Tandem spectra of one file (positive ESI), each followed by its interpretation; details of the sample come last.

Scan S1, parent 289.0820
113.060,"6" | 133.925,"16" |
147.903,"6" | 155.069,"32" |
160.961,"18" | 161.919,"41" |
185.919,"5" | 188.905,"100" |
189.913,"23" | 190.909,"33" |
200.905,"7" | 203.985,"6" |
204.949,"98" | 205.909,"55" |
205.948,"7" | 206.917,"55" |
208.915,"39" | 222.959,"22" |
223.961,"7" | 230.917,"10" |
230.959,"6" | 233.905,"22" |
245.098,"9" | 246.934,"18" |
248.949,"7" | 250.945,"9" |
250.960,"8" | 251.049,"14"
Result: Likely inorganic or metal-containing ion. Observed at 258 s.

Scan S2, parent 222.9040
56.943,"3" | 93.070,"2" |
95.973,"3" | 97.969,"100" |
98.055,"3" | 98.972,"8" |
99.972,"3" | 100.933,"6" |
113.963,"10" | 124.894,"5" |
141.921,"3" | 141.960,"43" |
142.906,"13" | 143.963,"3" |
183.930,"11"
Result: Likely inorganic or metal-containing ion. Observed at 262 s.

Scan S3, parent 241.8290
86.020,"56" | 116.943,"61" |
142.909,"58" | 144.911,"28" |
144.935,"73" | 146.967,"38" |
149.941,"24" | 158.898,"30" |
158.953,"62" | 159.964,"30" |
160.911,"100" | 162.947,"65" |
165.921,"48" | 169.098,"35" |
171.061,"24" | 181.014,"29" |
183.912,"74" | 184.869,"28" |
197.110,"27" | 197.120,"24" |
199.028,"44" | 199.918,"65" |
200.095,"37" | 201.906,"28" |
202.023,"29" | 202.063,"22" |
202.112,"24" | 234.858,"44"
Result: Likely inorganic or metal-containing ion. Observed at 262 s.

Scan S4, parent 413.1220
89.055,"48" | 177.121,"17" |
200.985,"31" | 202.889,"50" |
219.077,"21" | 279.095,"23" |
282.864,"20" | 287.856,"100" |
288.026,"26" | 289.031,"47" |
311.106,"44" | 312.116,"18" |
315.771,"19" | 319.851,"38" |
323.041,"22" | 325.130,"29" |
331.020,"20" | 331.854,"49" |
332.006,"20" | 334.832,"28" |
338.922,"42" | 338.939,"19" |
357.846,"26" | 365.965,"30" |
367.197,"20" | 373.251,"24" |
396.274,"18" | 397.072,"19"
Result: Ion formula probably C20H22NaO8+. A better scan would help confirm this. Some main peaks are unassigned, so the spectrum may be mixed. Observed at 260 s.

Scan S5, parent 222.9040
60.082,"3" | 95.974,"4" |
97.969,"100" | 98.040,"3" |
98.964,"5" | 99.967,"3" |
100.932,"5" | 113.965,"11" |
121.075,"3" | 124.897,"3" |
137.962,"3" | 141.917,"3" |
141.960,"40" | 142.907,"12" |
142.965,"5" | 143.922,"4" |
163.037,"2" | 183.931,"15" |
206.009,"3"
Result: Likely inorganic or metal-containing ion. Observed at 262 s.

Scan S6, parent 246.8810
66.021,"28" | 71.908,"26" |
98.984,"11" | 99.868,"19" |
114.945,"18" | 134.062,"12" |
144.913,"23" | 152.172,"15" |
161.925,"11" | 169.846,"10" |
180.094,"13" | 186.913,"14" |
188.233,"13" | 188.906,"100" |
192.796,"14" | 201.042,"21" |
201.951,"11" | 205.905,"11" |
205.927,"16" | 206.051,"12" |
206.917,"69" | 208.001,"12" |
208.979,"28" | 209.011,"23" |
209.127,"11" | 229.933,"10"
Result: Likely inorganic or metal-containing ion. Observed at 266 s.

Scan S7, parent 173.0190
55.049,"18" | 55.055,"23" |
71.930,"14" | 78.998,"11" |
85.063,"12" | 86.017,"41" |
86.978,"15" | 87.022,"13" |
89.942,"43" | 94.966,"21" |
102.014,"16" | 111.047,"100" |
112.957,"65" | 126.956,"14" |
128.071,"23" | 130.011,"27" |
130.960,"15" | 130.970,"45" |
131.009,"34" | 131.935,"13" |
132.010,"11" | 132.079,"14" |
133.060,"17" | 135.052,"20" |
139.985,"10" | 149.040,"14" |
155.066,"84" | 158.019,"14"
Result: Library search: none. Formula: undetermined. Precursor loses C2H2O to 131.009. Observed at 260 s.

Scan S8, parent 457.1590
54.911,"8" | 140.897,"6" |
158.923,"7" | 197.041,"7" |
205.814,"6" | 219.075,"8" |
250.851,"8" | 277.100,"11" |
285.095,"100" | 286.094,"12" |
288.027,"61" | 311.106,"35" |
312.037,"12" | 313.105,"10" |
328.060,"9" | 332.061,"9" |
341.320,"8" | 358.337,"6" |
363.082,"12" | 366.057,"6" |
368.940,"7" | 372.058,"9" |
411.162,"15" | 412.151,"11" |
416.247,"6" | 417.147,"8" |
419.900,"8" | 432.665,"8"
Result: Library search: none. Formula candidates: C21H26N2NaO8+ 0.16. Observed at 259 s.

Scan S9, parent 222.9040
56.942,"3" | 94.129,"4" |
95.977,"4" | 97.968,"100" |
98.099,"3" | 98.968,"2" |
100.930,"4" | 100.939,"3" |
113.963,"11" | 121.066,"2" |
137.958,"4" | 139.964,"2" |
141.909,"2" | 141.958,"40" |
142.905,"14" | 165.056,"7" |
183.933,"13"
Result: Likely inorganic or metal-containing ion. Observed at 263 s.

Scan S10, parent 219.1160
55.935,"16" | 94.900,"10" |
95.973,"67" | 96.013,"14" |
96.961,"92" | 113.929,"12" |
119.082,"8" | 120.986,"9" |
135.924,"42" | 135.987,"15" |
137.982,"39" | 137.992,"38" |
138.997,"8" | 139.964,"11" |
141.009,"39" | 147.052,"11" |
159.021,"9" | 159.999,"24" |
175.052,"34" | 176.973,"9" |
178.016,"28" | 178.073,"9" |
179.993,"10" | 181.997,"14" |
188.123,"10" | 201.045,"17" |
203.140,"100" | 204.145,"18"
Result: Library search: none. Formula: undetermined. Observed at 257 s.

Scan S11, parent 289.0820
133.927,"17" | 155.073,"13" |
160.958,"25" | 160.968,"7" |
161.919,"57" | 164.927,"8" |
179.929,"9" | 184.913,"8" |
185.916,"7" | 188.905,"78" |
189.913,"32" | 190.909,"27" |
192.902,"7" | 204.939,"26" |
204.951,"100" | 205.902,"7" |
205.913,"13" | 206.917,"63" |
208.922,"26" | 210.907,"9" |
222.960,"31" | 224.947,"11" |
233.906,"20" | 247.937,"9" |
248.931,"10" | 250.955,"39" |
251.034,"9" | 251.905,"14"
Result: Likely inorganic or metal-containing ion. Observed at 257 s.

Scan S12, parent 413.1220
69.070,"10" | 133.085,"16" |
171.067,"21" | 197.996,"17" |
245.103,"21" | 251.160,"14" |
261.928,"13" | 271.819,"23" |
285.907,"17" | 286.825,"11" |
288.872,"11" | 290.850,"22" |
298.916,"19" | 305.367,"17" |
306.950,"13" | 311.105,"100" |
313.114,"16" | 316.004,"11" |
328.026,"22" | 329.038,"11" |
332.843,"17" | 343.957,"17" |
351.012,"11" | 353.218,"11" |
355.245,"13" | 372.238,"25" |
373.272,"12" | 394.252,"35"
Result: Ion formula probably C20H22NaO8+. A better scan would help confirm this. Some main peaks are unassigned, so the spectrum may be mixed. Observed at 261 s.

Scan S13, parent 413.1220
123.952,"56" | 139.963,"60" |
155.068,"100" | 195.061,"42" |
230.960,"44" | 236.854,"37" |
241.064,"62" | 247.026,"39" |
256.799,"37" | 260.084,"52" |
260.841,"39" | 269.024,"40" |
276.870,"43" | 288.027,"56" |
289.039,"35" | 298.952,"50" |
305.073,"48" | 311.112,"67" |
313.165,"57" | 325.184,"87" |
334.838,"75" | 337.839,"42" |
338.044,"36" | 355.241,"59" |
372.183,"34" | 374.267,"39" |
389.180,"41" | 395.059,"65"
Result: Ion formula probably C20H22NaO8+. Observed at 260 s.

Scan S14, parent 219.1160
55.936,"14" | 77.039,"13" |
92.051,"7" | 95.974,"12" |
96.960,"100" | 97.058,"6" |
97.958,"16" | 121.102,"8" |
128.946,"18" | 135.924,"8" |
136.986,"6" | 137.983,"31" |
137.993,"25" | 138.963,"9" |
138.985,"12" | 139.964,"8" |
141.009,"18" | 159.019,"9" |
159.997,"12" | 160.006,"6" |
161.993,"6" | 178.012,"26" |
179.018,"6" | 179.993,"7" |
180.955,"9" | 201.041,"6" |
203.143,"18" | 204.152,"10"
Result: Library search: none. Formula: undetermined. Observed at 258 s.

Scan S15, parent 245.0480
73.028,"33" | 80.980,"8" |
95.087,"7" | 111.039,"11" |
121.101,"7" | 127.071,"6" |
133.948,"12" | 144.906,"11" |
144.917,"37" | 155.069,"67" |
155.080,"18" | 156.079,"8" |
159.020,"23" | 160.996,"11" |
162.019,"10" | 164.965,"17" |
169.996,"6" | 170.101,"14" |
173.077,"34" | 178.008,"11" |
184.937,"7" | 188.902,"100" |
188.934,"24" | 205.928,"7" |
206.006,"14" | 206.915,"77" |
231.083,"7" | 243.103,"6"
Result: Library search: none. Formula: undetermined. Observed at 259 s.

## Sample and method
MS platform: Xevo TQ MS
Study design: Pure cultures of the hyperparasitic fungus Lecanicillium psalliotae were grown on different solid substrates (oats, brown rice, white rice, coffee) to compare their metabolite profiles. Runs include blanks and a pooled QC.
Run type: blank
Title: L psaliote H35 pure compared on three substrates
Tags: Hyperparasite fungi
Repository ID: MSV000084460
